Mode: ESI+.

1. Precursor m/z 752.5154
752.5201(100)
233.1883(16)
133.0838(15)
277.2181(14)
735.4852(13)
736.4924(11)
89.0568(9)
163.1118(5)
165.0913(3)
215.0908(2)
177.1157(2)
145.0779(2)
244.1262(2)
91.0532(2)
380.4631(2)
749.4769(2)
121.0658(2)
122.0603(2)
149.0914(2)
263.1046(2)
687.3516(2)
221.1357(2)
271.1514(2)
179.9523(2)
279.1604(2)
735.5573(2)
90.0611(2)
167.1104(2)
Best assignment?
Best ion formula, uncertain: C38H74NO13+. Retention time: 590 s.
Candidates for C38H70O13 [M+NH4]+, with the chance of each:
- CCCCCCCCc1ccc(OCCOCCOCCOCCOCCOCCOCCOCCOCCOCCOCCOCCO)cc1 (0.15)
- CC(C)(C)CC(C)(C)c1ccc(OCCOCCOCCOCCOCCOCCOCCOCCOCCOCCOCCOCCO)cc1 (0.08)
- other (0.77)
Assigned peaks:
- 752.5201 C38H74NO13+ precursor
- 735.4852 C38H71O13+ (loss of NH3)
- 271.1514 C14H23O5+
- 263.1046 C18H15O2+
- 233.1883 C16H25O+
- 221.1357 C10H21O5+
- 215.0908 C10H15O5+
- 165.0913 C10H13O2+
- 163.1118 C11H15O+
- 121.0658 C8H9O+
- 91.0532 C7H7+

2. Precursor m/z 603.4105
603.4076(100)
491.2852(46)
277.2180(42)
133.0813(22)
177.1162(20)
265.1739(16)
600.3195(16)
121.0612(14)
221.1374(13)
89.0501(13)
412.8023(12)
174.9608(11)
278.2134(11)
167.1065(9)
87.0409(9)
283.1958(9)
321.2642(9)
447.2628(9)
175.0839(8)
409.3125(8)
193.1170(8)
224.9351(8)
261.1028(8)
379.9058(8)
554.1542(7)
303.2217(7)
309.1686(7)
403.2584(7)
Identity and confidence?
Best ion formula, uncertain: C32H59O10+. This scan alone may not settle the call. Retention time: 589 s.

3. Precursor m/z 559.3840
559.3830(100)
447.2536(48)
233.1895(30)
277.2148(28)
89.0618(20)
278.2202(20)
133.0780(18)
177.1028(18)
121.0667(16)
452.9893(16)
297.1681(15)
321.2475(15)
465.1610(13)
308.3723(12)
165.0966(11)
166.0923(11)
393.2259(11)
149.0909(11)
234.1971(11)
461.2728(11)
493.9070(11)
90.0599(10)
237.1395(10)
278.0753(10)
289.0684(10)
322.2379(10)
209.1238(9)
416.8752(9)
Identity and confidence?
Best ion formula, uncertain: C30H55O9+. This scan alone may not settle the call. Retention time: 563 s.

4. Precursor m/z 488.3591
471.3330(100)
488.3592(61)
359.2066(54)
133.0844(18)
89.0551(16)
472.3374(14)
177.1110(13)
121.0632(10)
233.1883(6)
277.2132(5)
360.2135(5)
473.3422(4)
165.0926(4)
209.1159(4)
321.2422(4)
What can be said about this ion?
[M+NH4]+ of C26H46O7, probably CC(C)(C)CC(C)(C)c1ccc(OCCOCCOCCOCCOCCOCCO)cc1. Class: Benzene and substituted derivatives. Retention time: 586 s.
Candidates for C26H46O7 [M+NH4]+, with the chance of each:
- CC(C)(C)CC(C)(C)c1ccc(OCCOCCOCCOCCOCCOCCO)cc1 (0.75)
- other (0.25)
Assigned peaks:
- 488.3592 C26H50NO7+ precursor
- 471.3330 C26H47O7+ (loss of NH3)
- 359.2066 C18H31O7+ from *c1ccc(OCCOCCOCCOCCOCCOCCO)cc1
- 233.1883 C16H25O+ from *CCOc1ccc(C(C)(C)CC(C)(C)C)cc1
- 209.1159 C12H17O3+
- 121.0632 C8H9O+

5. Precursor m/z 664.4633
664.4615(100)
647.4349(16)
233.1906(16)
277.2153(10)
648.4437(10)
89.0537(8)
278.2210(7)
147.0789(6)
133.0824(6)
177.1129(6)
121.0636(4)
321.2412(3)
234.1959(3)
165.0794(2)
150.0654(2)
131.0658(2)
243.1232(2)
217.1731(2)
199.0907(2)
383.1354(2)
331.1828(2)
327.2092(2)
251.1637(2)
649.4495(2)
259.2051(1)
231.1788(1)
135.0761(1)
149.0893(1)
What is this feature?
Tentatively Oxtoxynol-10, CC(C)(C)CC(C)(C)c1ccc(OCCOCCOCCOCCOCCOCCOCCOCCOCCOCCO)cc1 (C34H62O11, [M+NH4]+). Retention time: 587 s.
Candidates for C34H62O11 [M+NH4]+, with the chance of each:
- Oxtoxynol-10, CC(C)(C)CC(C)(C)c1ccc(OCCOCCOCCOCCOCCOCCOCCOCCOCCOCCO)cc1 (0.56)
- CCCCCCCCc1ccc(OCCOCCOCCOCCOCCOCCOCCOCCOCCOCCO)cc1 (0.10)
- CCCCCC(C)(C)c1ccc(OCCOCCOCCOCCOCCOCCOCCOCCOCCOCCO)cc1 (0.04)
- other (0.30)
Assigned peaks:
- 664.4615 C34H66NO11+ precursor
- 647.4349 C34H63O11+ (loss of NH3)
- 327.2092 C25H27+
- 321.2412 C20H33O3+
- 277.2153 C18H29O2+
- 259.2051 C18H27O+
- 251.1637 C15H23O3+
- 243.1232 C12H19O5+
- 233.1906 C16H25O+
- 177.1129 C8H17O4+
- 147.0789 C10H11O+
- 121.0636 C8H9O+

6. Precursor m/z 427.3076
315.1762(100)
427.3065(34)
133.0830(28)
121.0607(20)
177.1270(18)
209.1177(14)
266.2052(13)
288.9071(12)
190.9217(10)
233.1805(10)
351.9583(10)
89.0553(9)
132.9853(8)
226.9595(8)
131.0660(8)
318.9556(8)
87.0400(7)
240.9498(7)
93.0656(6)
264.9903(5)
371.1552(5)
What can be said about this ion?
Best ion formula, uncertain: C24H43O6+. Another ion of the same compound would help confirm this. Retention time: 580 s.
Assigned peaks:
- 427.3065 C24H43O6+ precursor
- 315.1762 C16H27O6+
- 209.1177 C12H17O3+
- 177.1270 C12H17O+

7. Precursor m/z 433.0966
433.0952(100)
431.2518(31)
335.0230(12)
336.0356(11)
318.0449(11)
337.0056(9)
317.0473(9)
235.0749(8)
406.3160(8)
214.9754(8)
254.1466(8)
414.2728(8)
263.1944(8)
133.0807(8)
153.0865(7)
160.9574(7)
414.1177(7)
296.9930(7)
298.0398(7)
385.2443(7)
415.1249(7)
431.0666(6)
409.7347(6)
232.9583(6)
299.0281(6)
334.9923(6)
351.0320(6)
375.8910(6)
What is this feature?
Best ion formula, uncertain: C21H24Cl2NaO4+. Another ion of the same compound would help confirm this. Retention time: 559 s.

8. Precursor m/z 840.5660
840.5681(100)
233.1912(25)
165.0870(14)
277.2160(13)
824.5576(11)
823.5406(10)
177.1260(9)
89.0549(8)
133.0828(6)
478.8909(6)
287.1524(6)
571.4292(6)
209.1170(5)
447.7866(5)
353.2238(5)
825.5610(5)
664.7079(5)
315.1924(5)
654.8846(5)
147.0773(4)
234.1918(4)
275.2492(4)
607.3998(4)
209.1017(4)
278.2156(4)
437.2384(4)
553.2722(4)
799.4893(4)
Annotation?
Best ion formula, uncertain: C42H82NO15+. This scan alone may not settle the call. Retention time: 565 s.

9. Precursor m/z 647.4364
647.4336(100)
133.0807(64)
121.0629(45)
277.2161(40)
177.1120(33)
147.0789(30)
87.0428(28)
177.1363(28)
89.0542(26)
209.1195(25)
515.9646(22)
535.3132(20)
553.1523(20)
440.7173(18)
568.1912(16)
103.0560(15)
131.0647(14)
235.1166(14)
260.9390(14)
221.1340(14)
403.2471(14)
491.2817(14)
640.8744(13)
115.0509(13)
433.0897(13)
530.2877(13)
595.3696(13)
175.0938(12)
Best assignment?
Best ion formula, uncertain: C34H63O11+. Some main peaks are unassigned, so the spectrum may be mixed. Retention time: 560 s.

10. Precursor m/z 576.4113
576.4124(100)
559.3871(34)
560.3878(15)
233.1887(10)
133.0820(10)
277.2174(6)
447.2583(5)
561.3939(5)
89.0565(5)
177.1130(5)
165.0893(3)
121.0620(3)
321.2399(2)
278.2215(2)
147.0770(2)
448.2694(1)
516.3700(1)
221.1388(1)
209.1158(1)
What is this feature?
[M+NH4]+ of C30H54O9, probably Anapoe-X-114, CC(C)(C)CC(C)(C)c1ccc(OCCOCCOCCOCCOCCOCCOCCOCCO)cc1. Retention time: 585 s.
Candidates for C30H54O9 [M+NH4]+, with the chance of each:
- Anapoe-X-114, CC(C)(C)CC(C)(C)c1ccc(OCCOCCOCCOCCOCCOCCOCCOCCO)cc1 (0.74)
- CCCCCCCCc1ccc(OCCOCCOCCOCCOCCOCCOCCOCCO)cc1 (0.04)
- other (0.22)
Assigned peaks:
- 576.4124 C30H58NO9+ precursor
- 559.3871 C30H55O9+ (loss of NH3)
- 447.2583 C22H39O9+ from *c1ccc(OCCOCCOCCOCCOCCOCCOCCOCCO)cc1
- 277.2174 C18H29O2+ from *CCOCCOc1ccc(C(C)(C)CC(C)(C)C)cc1
- 233.1887 C16H25O+ from *CCOc1ccc(C(C)(C)CC(C)(C)C)cc1
- 177.1130 C8H17O4+ from *CCOCCOCCOCCO
- 165.0893 C10H13O2+

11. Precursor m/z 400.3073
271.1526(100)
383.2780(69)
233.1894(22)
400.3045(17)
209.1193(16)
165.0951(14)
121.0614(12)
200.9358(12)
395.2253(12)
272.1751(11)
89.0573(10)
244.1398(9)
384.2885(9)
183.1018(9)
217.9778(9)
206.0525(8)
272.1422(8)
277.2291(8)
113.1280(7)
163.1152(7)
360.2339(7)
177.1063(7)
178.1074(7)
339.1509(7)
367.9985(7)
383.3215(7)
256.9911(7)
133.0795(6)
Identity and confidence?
Tentatively Triton X-45(n=4), CC(C)(C)CC(C)(C)c1ccc(OCCOCCOCCOCCO)cc1 (C22H38O5, [M+NH4]+). Class: Benzene and substituted derivatives. This scan alone may not settle the call. Retention time: 566 s.
Candidates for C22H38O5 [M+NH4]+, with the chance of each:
- Triton X-45(n=4), CC(C)(C)CC(C)(C)c1ccc(OCCOCCOCCOCCO)cc1 (0.52)
- other (0.48)
Assigned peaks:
- 400.3045 C22H42NO5+ precursor
- 383.2780 C22H39O5+ (loss of NH3)
- 271.1526 C14H23O5+
- 183.1018 C10H15O3+
- 178.1074 C7H16NO4+

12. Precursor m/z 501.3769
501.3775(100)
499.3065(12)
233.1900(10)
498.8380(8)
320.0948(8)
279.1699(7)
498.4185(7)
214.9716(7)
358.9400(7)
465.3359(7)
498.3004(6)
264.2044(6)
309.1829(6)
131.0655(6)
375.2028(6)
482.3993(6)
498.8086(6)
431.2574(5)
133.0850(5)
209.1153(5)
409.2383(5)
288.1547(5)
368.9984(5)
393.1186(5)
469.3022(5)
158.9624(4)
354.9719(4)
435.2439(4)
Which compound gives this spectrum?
Best ion formula, uncertain: C26H54NaO7+. Another ion of the same compound would help confirm this. Retention time: 576 s.

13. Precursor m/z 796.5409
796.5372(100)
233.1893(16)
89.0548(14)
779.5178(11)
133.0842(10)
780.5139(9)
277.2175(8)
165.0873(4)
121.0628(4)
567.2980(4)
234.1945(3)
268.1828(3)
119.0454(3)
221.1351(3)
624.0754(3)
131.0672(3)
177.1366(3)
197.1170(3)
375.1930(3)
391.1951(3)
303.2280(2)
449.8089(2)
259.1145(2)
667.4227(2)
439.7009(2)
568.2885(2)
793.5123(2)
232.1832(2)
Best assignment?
Best ion formula, uncertain: C40H78NO14+. Retention time: 589 s.
Candidates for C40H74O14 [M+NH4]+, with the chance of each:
- Triton X-100.13, CC(C)(C)CC(C)(C)c1ccc(OCCOCCOCCOCCOCCOCCOCCOCCOCCOCCOCCOCCOCCO)cc1 (0.10)
- CCCCCCCCc1ccc(OCCOCCOCCOCCOCCOCCOCCOCCOCCOCCOCCOCCOCCO)cc1 (0.09)
- other (0.81)
Assigned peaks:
- 796.5372 C40H78NO14+ precursor
- 780.5139 C39H74NO14+ (loss of CH4)
- 779.5178 C40H75O14+ (loss of NH3)
- 667.4227 C33H63O13+
- 567.2980 C26H47O13+
- 391.1951 C18H31O9+
- 375.1930 C25H27O3+
- 303.2280 C20H31O2+
- 277.2175 C18H29O2+
- 259.1145 C12H19O6+
- 233.1893 C16H25O+
- 197.1170 C11H17O3+

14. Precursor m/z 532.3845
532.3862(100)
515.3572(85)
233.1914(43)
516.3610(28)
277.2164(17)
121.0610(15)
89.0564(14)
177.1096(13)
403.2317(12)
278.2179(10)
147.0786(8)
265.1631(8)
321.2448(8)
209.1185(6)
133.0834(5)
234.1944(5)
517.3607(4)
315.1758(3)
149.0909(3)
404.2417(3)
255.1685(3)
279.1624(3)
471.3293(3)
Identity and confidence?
[M+NH4]+ of C28H50O8, probably CC(C)(C)CC(C)(C)c1ccc(OCCOCCOCCOCCOCCOCCOCCO)cc1. Retention time: 585 s.

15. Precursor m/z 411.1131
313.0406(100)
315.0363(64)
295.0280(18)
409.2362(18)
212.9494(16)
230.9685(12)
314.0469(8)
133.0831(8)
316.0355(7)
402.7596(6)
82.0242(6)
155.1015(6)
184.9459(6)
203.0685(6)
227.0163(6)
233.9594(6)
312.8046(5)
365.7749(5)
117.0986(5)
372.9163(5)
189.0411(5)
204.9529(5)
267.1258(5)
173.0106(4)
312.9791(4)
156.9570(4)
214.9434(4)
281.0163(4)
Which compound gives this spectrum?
Tentatively spirodiclofen, CCC(C)(C)C(=O)OC1=C(c2ccc(Cl)cc2Cl)C(=O)OC12CCCCC2 (C21H24Cl2O4, [M+H]+). Retention time: 560 s.
Candidates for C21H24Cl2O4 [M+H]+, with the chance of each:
- spirodiclofen, CCC(C)(C)C(=O)OC1=C(c2ccc(Cl)cc2Cl)C(=O)OC12CCCCC2 (0.58)
- other (0.42)
Assigned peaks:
- 313.0406 C15H15Cl2O3+ (loss of C6H10O)
- 295.0280 C15H13Cl2O2+
- 212.9494 C9H3Cl2O2+
- 203.0685 C12H11O3+

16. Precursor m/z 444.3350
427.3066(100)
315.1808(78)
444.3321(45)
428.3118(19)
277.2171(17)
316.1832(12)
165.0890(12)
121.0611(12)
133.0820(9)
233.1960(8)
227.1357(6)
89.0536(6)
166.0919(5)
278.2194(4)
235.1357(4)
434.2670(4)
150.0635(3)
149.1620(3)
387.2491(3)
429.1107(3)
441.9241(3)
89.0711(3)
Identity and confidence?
Tentatively CC(C)(C)CC(C)(C)c1ccc(OCCOCCOCCOCCOCCO)cc1 or a related isomer (C24H42O6, [M+NH4]+). Retention time: 558 s.
Candidates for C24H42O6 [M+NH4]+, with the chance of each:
- CC(C)(C)CC(C)(C)c1ccc(OCCOCCOCCOCCOCCO)cc1 (0.41)
- other (0.59)
Assigned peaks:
- 444.3321 C24H46NO6+ precursor
- 427.3066 C24H43O6+ (loss of NH3)
- 315.1808 C16H27O6+
- 165.0890 C10H13O2+

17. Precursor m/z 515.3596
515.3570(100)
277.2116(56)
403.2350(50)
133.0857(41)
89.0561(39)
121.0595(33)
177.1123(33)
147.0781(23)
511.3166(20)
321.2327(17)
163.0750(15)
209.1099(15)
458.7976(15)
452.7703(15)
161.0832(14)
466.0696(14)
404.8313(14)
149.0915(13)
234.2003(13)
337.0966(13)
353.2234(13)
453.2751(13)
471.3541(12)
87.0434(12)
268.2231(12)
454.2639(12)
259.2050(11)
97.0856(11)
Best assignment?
Best ion formula, uncertain: C28H51O8+. This scan alone may not settle the call. Some main peaks are unassigned, so the spectrum may be mixed. Retention time: 570 s.

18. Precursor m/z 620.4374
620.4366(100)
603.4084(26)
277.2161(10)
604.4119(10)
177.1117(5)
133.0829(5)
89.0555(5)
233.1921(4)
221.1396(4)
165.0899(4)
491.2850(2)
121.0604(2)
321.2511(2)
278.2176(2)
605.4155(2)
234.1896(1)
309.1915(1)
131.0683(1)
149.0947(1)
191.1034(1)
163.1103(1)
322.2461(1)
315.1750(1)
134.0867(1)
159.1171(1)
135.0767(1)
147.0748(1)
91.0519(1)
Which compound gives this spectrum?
Tentatively Igepal CA, CC(C)(C)CC(C)(C)c1ccc(OCCOCCOCCOCCOCCOCCOCCOCCOCCO)cc1 (C32H58O10, [M+NH4]+). Class: Benzene and substituted derivatives. Retention time: 576 s.
Candidates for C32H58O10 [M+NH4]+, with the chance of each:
- Igepal CA, CC(C)(C)CC(C)(C)c1ccc(OCCOCCOCCOCCOCCOCCOCCOCCOCCO)cc1 (0.57)
- CCCCCCCCc1ccc(OCCOCCOCCOCCOCCOCCOCCOCCOCCO)cc1 (0.13)
- other (0.30)
Assigned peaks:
- 620.4366 C32H62NO10+ precursor
- 603.4084 C32H59O10+ (loss of NH3)
- 491.2850 C24H43O10+
- 309.1915 C14H29O7+
- 277.2161 C18H29O2+
- 177.1117 C8H17O4+
- 165.0899 C10H13O2+
- 163.1103 C11H15O+
- 149.0947 C10H13O+
- 131.0683 C6H11O3+

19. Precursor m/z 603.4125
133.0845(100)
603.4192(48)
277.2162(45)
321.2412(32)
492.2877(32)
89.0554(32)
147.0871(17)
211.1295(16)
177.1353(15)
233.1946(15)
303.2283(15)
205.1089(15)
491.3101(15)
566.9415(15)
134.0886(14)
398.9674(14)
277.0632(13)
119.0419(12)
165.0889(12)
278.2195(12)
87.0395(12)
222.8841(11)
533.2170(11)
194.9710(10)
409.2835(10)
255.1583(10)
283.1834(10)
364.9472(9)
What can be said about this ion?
Best ion formula, uncertain: C32H59O10+. This scan alone may not settle the call. Retention time: 557 s.

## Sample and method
Sample origin: Citrus sinensis
Instrument: maXis 4G
Study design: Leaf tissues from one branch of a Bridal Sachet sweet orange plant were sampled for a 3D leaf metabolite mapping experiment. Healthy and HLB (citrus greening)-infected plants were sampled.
Extract: ethanol (100%)
Material: leaf
Project: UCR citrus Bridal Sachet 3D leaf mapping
